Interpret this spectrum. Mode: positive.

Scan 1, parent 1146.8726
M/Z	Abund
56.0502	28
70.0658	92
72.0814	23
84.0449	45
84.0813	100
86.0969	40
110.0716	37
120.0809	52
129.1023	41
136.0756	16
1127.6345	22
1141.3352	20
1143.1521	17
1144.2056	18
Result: Small ions: 136.0756 C8H10NO+, 129.1023 C6H13N2O+, 120.0809 C8H10N+, 110.0716 C5H8N3+, 86.0969 C5H12N+, 84.0813 C5H10N+, 84.0449 C4H6NO+, 72.0814 C4H10N+, 70.0658 C4H8N+. Often a marker: 136.0756 (tyrosine immonium), 120.0809 (phenylalanine immonium), 110.0716 (histidine immonium); isomers are possible. tR 355 s.

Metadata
Species: Homo sapiens
Study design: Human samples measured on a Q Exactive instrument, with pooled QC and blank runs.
Method: Q Exactive
Study: data grenoble-08-06-2020-blabla
